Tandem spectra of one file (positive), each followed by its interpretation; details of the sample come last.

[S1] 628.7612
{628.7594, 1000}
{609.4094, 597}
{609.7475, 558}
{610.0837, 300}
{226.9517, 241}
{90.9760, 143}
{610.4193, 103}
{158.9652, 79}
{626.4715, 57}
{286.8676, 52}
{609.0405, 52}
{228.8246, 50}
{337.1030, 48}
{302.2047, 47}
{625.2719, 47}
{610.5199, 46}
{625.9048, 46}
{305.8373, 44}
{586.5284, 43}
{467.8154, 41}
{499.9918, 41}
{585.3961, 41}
Likely inorganic or metal-containing ion. This scan alone may not settle the call. Elutes at 9.4 min.

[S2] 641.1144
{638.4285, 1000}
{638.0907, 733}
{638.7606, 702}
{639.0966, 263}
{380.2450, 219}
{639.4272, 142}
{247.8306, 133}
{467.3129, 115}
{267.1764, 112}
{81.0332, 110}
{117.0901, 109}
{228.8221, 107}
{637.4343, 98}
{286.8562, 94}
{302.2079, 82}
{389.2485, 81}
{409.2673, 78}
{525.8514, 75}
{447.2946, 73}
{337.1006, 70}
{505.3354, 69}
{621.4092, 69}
Tentative composition C30H25O16+. This scan alone may not settle the call. Much of the strong signal is not assigned to this ion. Elutes at 9.7 min.

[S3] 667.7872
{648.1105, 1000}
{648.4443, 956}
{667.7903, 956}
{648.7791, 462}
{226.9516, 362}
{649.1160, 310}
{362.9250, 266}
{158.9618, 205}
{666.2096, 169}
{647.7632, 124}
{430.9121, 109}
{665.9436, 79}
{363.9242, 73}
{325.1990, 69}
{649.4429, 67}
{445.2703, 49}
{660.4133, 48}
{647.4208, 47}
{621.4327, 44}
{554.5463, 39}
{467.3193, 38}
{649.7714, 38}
Likely inorganic or metal-containing ion. This scan alone may not settle the call. Elutes at 9.8 min.

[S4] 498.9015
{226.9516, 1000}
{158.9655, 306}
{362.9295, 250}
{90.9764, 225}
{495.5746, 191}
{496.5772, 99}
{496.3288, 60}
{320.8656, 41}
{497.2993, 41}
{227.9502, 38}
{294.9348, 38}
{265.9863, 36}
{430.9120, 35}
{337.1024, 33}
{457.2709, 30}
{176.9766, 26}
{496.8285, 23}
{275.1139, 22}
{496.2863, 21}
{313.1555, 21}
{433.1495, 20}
Likely inorganic or metal-containing ion. Elutes at 10.1 min.

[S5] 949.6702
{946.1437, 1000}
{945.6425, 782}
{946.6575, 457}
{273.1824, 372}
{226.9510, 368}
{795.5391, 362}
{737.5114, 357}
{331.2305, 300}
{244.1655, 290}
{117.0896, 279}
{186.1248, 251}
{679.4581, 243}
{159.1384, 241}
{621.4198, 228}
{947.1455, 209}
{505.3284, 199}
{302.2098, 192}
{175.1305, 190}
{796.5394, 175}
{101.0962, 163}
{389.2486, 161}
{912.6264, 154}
By mass alone: 159.1384 C9H19O2+, 101.0962 C6H13O+. Elutes at 9.8 min.

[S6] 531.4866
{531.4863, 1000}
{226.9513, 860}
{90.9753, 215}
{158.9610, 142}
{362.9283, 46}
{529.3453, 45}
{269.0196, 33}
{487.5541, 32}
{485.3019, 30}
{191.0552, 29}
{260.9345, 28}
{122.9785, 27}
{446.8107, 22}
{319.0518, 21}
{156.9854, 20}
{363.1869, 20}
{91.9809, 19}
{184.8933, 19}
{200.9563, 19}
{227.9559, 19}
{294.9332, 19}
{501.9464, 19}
Tentative composition C32H64N2NaO2+. Another ion of the same compound would help confirm this. Much of the strong signal is not assigned to this ion. Elutes at 9.7 min.

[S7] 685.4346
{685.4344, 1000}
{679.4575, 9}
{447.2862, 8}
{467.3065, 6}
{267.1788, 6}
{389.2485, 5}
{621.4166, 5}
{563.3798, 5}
Tentative composition C42H63NaO4P+. Another ion of the same compound would help confirm this. Elutes at 10.3 min.

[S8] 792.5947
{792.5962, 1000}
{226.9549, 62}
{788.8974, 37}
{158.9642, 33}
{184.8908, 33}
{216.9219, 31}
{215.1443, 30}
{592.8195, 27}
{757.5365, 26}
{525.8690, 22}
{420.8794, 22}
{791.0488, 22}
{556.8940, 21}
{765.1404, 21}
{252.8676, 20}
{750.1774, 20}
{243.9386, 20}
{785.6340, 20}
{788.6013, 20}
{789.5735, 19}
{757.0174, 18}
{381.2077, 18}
The ion is C44H83NNaO9+. Another ion of the same compound would help confirm this. Elutes at 9.6 min.

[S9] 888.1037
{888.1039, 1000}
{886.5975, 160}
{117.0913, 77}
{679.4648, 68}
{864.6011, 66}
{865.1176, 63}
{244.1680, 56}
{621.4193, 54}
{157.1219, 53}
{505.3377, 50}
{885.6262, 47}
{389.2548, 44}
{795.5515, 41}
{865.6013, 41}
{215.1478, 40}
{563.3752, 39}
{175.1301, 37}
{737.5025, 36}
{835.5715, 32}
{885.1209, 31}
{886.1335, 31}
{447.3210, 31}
By mass alone: 117.0913 C6H13O2+. Elutes at 9.3 min.

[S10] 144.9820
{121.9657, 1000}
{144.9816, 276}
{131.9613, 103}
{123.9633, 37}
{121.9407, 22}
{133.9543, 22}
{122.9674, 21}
Likely inorganic or metal-containing ion. Elutes at 9.6 min.

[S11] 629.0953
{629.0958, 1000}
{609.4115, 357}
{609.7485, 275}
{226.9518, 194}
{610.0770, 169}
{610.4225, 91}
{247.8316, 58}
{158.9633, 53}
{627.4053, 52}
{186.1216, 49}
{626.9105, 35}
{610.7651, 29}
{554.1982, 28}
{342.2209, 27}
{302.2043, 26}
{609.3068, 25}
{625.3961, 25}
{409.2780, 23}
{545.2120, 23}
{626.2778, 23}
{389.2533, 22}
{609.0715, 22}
Likely inorganic or metal-containing ion. This scan alone may not settle the call. Elutes at 9.4 min.

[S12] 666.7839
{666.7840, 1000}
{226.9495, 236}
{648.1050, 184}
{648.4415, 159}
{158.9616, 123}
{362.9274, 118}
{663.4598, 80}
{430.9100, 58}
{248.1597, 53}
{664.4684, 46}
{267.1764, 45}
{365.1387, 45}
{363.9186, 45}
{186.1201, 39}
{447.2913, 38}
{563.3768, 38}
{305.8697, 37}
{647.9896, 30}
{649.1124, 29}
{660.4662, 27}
Likely inorganic or metal-containing ion. Elutes at 9.9 min.

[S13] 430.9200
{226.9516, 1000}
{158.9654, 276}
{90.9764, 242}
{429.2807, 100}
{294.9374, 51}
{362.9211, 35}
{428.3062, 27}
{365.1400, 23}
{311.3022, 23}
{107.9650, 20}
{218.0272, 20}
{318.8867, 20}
Likely inorganic or metal-containing ion. Elutes at 10.1 min.

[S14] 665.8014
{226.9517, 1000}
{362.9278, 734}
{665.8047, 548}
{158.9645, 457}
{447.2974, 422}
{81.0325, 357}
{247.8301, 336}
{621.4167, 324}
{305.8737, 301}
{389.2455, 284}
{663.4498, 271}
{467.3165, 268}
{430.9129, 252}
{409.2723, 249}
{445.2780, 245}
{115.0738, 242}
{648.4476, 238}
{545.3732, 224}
Likely inorganic or metal-containing ion. This scan alone may not settle the call. Elutes at 9.9 min.

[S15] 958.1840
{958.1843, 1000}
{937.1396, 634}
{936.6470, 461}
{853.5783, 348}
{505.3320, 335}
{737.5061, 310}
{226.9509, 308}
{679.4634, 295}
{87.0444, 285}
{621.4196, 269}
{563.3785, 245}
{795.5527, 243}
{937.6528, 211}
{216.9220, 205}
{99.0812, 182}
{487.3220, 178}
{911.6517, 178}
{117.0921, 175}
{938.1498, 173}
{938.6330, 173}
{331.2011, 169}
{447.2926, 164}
By mass alone: 99.0812 C6H11O+, 87.0444 C4H7O2+. Elutes at 9.8 min.

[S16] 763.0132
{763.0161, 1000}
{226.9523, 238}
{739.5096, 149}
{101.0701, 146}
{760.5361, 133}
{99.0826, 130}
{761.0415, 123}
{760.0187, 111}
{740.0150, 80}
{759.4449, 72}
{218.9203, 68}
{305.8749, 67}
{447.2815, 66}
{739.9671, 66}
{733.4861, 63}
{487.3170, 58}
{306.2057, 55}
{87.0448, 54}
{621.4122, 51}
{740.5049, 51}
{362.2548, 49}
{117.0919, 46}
By mass alone: 101.0701 C4H9N2O+, 87.0448 C4H7O2+. Elutes at 9.2 min.

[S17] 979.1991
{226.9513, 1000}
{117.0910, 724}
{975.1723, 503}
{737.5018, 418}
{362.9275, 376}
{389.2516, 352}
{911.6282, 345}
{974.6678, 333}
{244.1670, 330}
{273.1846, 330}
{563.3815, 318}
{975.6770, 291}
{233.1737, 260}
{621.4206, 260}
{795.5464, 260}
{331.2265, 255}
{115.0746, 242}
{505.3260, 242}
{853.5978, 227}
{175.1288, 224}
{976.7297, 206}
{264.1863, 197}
By mass alone: 117.0910 C6H13O2+. Elutes at 10.0 min.

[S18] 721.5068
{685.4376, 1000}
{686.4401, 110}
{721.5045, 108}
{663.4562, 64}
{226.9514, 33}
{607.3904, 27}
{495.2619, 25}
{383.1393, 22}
Tentative composition C44H70N2O4P+. Another ion of the same compound would help confirm this. Much of the strong signal is not assigned to this ion. Elutes at 10.3 min.

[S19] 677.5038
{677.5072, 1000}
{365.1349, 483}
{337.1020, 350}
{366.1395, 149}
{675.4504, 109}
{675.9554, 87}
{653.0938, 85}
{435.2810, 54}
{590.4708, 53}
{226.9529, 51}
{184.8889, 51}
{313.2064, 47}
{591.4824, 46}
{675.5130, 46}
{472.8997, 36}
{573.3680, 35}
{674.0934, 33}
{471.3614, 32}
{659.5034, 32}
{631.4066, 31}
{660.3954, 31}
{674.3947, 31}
Tentative composition C37H70N2NaO7+. This scan alone may not settle the call. Elutes at 9.4 min.

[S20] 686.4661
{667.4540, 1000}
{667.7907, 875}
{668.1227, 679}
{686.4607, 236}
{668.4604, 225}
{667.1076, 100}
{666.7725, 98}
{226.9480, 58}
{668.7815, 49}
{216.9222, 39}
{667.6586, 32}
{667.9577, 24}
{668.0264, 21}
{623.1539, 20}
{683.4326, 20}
Tentative composition C34H64N5O9+. This scan alone may not settle the call. Elutes at 10.0 min.

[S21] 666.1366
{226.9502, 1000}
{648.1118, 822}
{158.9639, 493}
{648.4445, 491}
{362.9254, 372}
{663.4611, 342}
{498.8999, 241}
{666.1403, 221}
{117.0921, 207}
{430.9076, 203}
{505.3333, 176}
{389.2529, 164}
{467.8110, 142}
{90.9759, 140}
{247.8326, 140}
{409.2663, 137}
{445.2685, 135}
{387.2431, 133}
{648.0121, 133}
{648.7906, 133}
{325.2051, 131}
Likely inorganic or metal-containing ion. This scan alone may not settle the call. Elutes at 9.9 min.

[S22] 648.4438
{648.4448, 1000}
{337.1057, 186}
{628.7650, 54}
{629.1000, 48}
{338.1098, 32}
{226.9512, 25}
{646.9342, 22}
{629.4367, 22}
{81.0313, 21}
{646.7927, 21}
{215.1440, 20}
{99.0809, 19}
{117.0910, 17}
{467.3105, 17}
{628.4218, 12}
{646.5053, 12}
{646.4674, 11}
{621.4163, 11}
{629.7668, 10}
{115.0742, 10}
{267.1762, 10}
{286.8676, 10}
By mass alone: 117.0910 C6H13O2+, 99.0809 C6H11O+. Elutes at 9.7 min.

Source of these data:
Organism: Homo sapiens
Acquired on: maXis
Preparation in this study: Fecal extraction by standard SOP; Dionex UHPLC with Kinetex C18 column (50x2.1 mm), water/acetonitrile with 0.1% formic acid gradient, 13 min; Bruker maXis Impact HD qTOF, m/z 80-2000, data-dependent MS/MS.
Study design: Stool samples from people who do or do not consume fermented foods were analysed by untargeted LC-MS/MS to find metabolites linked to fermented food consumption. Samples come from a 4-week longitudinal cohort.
Material: feces
Dataset: Danone fermentation study
